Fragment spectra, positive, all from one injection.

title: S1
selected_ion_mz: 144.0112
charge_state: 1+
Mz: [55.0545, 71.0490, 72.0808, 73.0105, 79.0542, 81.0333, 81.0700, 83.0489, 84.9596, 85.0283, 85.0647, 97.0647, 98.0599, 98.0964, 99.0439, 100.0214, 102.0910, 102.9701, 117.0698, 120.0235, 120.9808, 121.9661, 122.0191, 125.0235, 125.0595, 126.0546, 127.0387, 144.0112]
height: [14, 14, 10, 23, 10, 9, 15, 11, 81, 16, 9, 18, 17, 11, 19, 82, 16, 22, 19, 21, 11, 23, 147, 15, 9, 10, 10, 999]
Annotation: Neutral losses: CO2 to 100.0214. Small ions: 85.0283 C4H5O2+, 81.0333 C5H5O+. Elutes at 0.8 min.

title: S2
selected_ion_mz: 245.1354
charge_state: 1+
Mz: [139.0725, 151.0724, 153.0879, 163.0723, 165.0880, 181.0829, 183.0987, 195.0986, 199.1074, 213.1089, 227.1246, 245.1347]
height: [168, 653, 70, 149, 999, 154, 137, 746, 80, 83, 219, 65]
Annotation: Neutral losses: H2O to 227.1246. Peaks explained: 227.1246 C8H15N6O2+, 195.0986 C7H11N6O+, 181.0829 C6H9N6O+, 165.0880 C6H9N6+. Ion formula probably C8H17N6O3+. Confidence 0.70. Elutes at 0.8 min.
Structure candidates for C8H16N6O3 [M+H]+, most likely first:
COCNc1nc(NCO)nc(NCOC)n1, p=0.30
COCN(COC)c1nc(N)nc(NCO)n1, p=0.18
none of these, p=0.52

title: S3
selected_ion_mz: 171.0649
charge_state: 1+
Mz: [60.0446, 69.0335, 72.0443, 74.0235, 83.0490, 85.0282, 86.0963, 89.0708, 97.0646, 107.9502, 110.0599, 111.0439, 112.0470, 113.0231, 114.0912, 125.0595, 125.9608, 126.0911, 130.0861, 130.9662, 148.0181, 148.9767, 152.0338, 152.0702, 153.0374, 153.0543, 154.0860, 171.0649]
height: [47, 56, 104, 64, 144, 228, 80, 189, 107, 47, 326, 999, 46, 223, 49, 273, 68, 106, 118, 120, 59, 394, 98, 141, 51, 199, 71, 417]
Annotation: Neutral losses: H2O to 153.0543, CH2O2 to 125.0595, C2H4O2 to 111.0439, C2H2O3 to 97.0646. Assigned ions: 125.0595 C7H9O2+, 111.0439 C6H7O2+. Likely formula C8H10O4 ([M+H]+, ion C8H11O4+). Confidence 0.81. Elutes at 0.8 min.

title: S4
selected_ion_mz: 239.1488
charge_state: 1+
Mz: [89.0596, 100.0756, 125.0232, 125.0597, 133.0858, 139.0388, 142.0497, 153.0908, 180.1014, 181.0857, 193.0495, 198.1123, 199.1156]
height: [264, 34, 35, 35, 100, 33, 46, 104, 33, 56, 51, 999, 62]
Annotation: Main product ions: 153.0908 C9H13O2+, 133.0858 C6H13O3+, 89.0596 C4H9O2+. Ion formula probably C10H23O6+. Some main peaks are unassigned, so the spectrum may be mixed. Elutes at 0.9 min.

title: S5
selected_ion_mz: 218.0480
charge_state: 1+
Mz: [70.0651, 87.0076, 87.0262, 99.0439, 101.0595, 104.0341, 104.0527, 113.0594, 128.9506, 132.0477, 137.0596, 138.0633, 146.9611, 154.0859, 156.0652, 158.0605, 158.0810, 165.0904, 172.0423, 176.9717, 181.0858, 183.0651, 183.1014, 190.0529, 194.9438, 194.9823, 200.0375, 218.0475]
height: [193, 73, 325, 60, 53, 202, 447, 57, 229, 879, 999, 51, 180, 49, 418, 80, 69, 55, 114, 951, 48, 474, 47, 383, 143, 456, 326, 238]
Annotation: Neutral losses: H2O to 200.0375, CO to 190.0529, CH2O2 to 172.0423, C3H2O3 to 132.0477. Ion formula probably C8H12NO4S+. A better scan would help confirm this. Confidence 0.75. Elutes at 0.9 min.

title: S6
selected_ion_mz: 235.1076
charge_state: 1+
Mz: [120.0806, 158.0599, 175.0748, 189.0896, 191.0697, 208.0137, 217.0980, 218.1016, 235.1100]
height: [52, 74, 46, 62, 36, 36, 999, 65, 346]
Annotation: Neutral losses: H2O to 217.0980. Ion formula probably C12H15N2O3+. A better scan would help confirm this. Elutes at 0.9 min.

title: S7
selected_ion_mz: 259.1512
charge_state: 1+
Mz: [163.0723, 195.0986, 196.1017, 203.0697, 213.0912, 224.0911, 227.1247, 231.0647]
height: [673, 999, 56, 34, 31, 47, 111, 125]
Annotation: Neutral losses: CH4O to 227.1247. Likely formula C9H18N6O3 ([M+H]+, ion C9H19N6O3+). A better scan would help confirm this. Confidence 0.90. Elutes at 0.9 min.
Structure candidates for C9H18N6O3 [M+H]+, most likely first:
COCNc1nc(NCOC)nc(NCOC)n1, p=0.41
COCNc1nc(N)nc(N(COC)COC)n1, p=0.22
none of these, p=0.37

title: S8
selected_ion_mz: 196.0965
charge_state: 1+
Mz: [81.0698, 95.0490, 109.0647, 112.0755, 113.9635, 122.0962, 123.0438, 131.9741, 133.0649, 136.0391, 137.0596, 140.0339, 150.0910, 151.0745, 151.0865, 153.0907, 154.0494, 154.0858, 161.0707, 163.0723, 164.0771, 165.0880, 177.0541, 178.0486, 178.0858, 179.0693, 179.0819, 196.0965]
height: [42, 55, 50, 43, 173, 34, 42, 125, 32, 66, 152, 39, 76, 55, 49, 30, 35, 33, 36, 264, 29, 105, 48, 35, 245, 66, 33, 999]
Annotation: Neutral losses: NH3 to 179.0693, H2O to 178.0858, CH3NO to 151.0745, CH2O2 to 150.0910. Main product ions: 179.0693 C10H11O3+, 178.0858 C10H12NO2+, 150.0910 C9H12NO+, 137.0596 C8H9O2+. Ion formula C10H14NO3+; adduct and structure open. Confidence 0.99. Elutes at 0.9 min.

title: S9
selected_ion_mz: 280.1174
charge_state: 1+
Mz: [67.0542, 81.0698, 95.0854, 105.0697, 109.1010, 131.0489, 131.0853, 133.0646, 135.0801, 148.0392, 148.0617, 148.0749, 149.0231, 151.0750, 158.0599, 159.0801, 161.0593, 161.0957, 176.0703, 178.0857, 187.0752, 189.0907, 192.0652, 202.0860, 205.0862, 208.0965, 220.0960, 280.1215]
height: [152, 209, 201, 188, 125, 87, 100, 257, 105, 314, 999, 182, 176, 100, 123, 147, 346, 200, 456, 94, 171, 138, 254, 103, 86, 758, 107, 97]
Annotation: Neutral losses: C2H4O2 to 220.0960, C5H7NO3 to 151.0750, C5H8O4 to 148.0749. Main product ions: 208.0965 C11H14NO3+, 176.0703 C10H10NO2+, 161.0593 C10H9O2+. Likely formula C14H17NO5 ([M+H]+, ion C14H18NO5+). Confidence 0.76. Elutes at 0.9 min.
Structure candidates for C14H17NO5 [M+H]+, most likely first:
C=C1C(O)C2(C(=O)N1OC)C(=CCC)C=CC(=O)C2O, p=0.43
CCC=C1C=CC(=O)C(O)C12C(=O)N(OC)C1(C)OC21, p=0.07
none of these, p=0.50

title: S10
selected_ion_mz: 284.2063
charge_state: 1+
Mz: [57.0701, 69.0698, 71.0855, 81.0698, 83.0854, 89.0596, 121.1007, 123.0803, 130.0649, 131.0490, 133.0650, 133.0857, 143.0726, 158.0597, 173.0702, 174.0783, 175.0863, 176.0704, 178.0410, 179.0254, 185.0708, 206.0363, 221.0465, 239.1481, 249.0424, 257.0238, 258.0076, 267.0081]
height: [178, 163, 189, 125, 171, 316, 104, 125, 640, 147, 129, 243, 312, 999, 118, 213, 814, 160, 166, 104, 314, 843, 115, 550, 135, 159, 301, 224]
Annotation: Neutral losses: C2H7N to 239.1481. Ion formula C12H30NO6+; adduct and structure open. A better scan would help confirm this. Some main peaks are unassigned, so the spectrum may be mixed. Elutes at 0.9 min.

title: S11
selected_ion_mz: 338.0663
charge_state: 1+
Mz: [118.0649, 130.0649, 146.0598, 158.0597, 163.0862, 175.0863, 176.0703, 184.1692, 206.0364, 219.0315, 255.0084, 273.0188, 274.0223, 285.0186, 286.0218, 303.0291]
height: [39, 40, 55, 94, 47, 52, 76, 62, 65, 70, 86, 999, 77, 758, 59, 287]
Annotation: Neutral losses: H2O + NH3 to 303.0291. Likely formula C12H14Cl2N2O4 ([M+NH4]+, ion C12H18Cl2N3O4+). Class: Benzene and substituted derivatives. Confidence 0.86. Elutes at 0.9 min.
Structure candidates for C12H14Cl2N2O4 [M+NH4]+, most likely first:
NC(=O)c1ccc(C(O)C(CO)NC(=O)C(Cl)Cl)cc1, p=0.18
O=CNc1ccc(C(O)C(CO)NC(=O)C(Cl)Cl)cc1 (in silico), p=0.12
none of these, p=0.70

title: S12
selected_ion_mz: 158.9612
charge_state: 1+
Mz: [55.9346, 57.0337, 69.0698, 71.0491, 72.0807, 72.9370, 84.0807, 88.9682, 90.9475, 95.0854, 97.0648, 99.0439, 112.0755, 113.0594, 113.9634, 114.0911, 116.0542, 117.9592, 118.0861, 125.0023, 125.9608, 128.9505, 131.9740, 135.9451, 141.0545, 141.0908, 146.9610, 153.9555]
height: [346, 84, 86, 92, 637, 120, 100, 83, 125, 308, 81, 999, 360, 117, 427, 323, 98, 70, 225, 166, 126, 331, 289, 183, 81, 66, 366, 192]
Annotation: Likely iron adduct ion: FeC3H5NO3+. Confidence 0.95. Elutes at 0.9 min.

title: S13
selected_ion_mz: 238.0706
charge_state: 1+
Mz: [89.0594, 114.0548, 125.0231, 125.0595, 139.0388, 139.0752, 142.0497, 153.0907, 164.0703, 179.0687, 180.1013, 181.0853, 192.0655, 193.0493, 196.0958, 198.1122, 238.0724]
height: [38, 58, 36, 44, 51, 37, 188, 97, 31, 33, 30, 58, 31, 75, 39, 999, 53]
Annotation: Ion formula C11H12NO5+; adduct and structure open. A better scan would help confirm this. Some main peaks are unassigned, so the spectrum may be mixed. Elutes at 0.9 min.

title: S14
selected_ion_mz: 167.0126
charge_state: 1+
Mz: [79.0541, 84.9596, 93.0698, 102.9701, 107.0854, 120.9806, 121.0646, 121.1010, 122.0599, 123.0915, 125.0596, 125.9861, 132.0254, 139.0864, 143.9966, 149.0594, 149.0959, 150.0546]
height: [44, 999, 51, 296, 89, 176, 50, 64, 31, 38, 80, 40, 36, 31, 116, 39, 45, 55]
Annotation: Likely inorganic or metal-containing ion. Confidence 0.80. Elutes at 1.0 min.

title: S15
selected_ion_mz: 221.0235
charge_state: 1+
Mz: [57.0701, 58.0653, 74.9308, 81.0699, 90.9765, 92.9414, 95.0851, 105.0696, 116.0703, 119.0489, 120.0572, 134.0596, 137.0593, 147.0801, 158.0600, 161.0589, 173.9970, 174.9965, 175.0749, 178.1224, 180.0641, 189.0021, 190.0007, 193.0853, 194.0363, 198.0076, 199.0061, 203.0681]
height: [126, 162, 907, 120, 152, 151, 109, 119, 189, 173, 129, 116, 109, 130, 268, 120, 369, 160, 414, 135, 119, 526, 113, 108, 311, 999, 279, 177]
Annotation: Likely calcium adduct ion: CaC5H12N3O2Cl+. Confidence 0.56. Elutes at 1.0 min.

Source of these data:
Source: Alternaria
MS platform: Q Exactive
This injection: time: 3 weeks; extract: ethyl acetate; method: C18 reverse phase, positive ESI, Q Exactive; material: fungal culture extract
Study: Chemical and Genetic Fungal Diversity
